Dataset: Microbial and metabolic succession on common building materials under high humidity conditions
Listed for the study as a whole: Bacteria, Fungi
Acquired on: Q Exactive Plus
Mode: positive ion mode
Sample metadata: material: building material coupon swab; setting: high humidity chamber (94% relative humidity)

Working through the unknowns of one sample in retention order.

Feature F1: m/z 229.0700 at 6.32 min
dominant (> 33 %): 151.0391 [C8H7O3+ loss of C2H6O3] / 113.9638. intermediate (8–33 %): 149.0600 [C9H9O2+ loss of CH4O4] / 148.8123 / 141.0908 [C8H13O2+ loss of C2O4] / 123.0803 [C8H11O+] / 119.0850 / 114.0910 / 111.0445 [C6H7O2+] / 108.0444 / 95.0495 [C6H7O+] / 90.0234 / 81.0703 [C6H9+] / 67.0546 [C5H7+].
Best ion formula, uncertain: C10H13O6+. This spectrum alone may not be enough to confirm it.

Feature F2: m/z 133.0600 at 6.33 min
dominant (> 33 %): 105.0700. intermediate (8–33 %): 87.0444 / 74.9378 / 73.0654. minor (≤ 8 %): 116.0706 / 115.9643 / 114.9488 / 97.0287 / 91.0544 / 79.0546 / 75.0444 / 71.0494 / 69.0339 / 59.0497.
By mass alone: 87.0444 C4H7O2+.

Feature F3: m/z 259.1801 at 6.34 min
dominant (> 33 %): 131.0489 [C9H7O+] / 129.1384 [C7H17N2+]. intermediate (8–33 %): 104.1073 [C5H14NO+]. minor (≤ 8 %): 259.1802 [C16H23N2O+ precursor] / 243.9898 / 219.0322 / 210.7506 / 184.0191 / 179.0019 / 121.8570 / 113.9641 / 113.9338.
C16H23N2O+; most likely C16H22N2O as [M+H]+. No structure assigned. Likely class: Cinnamic acids and derivatives.

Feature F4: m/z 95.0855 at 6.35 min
dominant (> 33 %): 95.0858 [C7H11+ precursor] / 67.0548 [C5H7+ loss of C2H4]. intermediate (8–33 %): 93.0705 / 90.0246. minor (≤ 8 %): 54.9749 / 50.9071.
Best ion formula, uncertain: C7H11+.

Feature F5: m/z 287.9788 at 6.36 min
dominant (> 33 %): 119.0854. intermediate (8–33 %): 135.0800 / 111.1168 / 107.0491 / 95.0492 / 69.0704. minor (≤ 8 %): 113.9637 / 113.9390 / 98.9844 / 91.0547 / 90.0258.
By mass alone: 69.0704 C5H9+.

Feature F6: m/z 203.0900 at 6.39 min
dominant (> 33 %): 162.9688 / 157.0491 [C7H9O4+ loss of C2H6O] / 139.0748 [C8H11O2+ loss of CH2O2 + H2O] / 133.0496 [C5H9O4+ loss of C4H6O] / 115.0392 [C5H7O3+ loss of C4H8O2] / 111.0807 [C7H11O+ loss of C2H4O4]. intermediate (8–33 %): 167.1065 / 167.0707 [C9H11O3+ loss of 2 H2O] / 151.0751 / 133.1013 / 129.0184 [C5H5O4+ loss of C4H10O] / 118.9790 / 116.9639 / 93.0705 [C7H9+].
Best ion formula, uncertain: C9H15O5+. This spectrum alone may not be enough to confirm it.

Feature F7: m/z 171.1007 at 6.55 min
dominant (> 33 %): 171.1007 [C9H15O3+ precursor] / 153.1272 / 153.0902 [C9H13O2+ loss of H2O] / 143.0851 / 135.1164 / 125.0961 [C8H13O+ loss of CH2O2] / 111.0805 [C7H11O+ loss of C2H4O2] / 107.0857 [C8H11+ loss of CH2O2 + H2O] / 93.0701 [C7H9+ loss of C2H6O3] / 69.0704 [C5H9+]. intermediate (8–33 %): 109.1012 [C8H13+ loss of CH2O3] / 99.0442 [C5H7O2+ loss of C4H8O] / 95.0857 [C7H11+ loss of C2H4O3] / 83.0860 [C6H11+ loss of C3H4O3].
C9H15O3+; most likely C9H14O3 as [M+H]+. No structure assigned.
Chance of each structure for C9H14O3 [M+H]+: 4-hydroxybut-2-enyl 2-methylbut-2-enoate, CC=C(C)C(=O)OCC=CCO 19%; Myrotheciumone A, CC1C2CC(=O)OC2CC1(C)O 5%; not listed 76%

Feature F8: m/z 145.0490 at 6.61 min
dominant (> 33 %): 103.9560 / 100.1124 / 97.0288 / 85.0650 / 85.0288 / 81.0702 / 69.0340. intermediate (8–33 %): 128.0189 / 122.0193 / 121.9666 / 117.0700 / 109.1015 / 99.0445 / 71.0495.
Ion formula C6H9O4+; adduct and structure open.

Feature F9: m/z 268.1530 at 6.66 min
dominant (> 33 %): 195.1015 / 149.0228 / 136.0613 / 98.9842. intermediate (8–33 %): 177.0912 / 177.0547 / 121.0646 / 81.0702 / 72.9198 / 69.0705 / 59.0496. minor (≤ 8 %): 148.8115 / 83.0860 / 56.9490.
Best ion formula, uncertain: C14H22NO4+. A better scan would help confirm this.

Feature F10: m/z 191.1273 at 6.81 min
dominant (> 33 %): 95.0857 [C7H11+ loss of C2H8O4]. intermediate (8–33 %): 173.0957 / 137.0959 [C9H13O+ loss of 3 H2O] / 113.0961 [C7H13O+ loss of C2H6O3] / 59.0498 [C3H7O+]. minor (≤ 8 %): 174.0549 / 155.1065 / 150.0266 / 145.1012 / 121.0649 [C8H9O+ loss of CH10O3] / 119.0493 / 109.1014 / 93.0701 / 69.0705 [C5H9+].
C9H19O4+; most likely C9H18O4 as [M+H]+. No structure assigned.
Chance of each structure for C9H18O4 [M+H]+: 3,9-dihydroxynonanoic acid, O=C(O)CC(O)CCCCCCO 8%; 3,5-dihydroxy-6-methyloctanoic acid, CCC(C)C(O)CC(O)CC(=O)O 7%; not listed 85%

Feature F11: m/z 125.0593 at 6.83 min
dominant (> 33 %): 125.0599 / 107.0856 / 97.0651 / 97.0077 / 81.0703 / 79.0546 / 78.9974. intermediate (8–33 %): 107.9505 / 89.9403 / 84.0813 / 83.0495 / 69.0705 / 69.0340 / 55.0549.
Ion formula C7H9O2+; adduct and structure open.

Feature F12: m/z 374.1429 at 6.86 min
dominant (> 33 %): 177.0540 [C10H9O3+]. intermediate (8–33 %): 195.0648 [C10H11O4+] / 178.0578 / 145.0283 [C9H5O2+] / 85.0287 [C4H5O2+]. minor (≤ 8 %): 233.0092 / 194.8370 / 129.1021 / 113.9375.
[M+NH4]+ of C16H20O9; a weak lead is COc1cc(C=CC(=O)O)ccc1OC1OC(CO)C(O)C(O)C1O or something close to it. Likely class: Organooxygen compounds.
Chance of each structure for C16H20O9 [M+NH4]+: COc1cc(C=CC(=O)O)ccc1OC1OC(CO)C(O)C(O)C1O 58%; Feruloyl Hexoside, COc1cc(C=CC(=O)OC2OC(CO)C(O)C(O)C2O)ccc1O 12%; not listed 30%

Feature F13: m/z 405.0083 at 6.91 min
dominant (> 33 %): 97.0286 [C5H5O2+]. intermediate (8–33 %): 207.1370 / 189.1270 / 123.1168 [C9H15+] / 95.0858 [C7H11+] / 85.0288 [C4H5O2+]. minor (≤ 8 %): 379.0877 / 255.0092 / 149.0955 / 147.1163 / 124.1186 / 123.0808 [C8H11O+] / 112.0504 / 109.0653.
Tentatively Uridine 5'-diphosphate, O=c1ccn(C2OC(COP(=O)(O)OP(=O)(O)O)C(O)C2O)c(=O)[nH]1 (C9H14N2O12P2, [M+H]+). Likely class: Pyrimidine nucleotides. A better scan would help confirm this.
Chance of each structure for C9H14N2O12P2 [M+H]+: Uridine 5'-diphosphate, O=c1ccn(C2OC(COP(=O)(O)OP(=O)(O)O)C(O)C2O)c(=O)[nH]1 58%; O=c1ccn(C2OC(COP(=O)(O)O)C(OP(=O)(O)O)C2O)c(=O)[nH]1 7%; O=c1cc(P(=O)(O)O)n(C2OC(COP(=O)(O)O)C(O)C2O)c(=O)[nH]1 3%; not listed 32%

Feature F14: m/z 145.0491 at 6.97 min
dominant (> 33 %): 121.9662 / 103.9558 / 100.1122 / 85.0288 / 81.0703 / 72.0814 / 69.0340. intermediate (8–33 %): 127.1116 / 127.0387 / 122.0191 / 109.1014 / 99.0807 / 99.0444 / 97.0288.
Ion formula C6H9O4+; adduct and structure open. Much of the strong signal is not assigned to this ion.

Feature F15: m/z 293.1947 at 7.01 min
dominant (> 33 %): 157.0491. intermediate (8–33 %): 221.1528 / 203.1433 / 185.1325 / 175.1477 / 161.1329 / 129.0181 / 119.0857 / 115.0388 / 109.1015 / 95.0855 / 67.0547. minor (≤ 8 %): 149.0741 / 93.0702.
By mass alone: 161.1329 C12H17+, 119.0857 C9H11+, 109.1015 C8H13+, 95.0855 C7H11+, 93.0702 C7H9+, 67.0547 C5H7+.
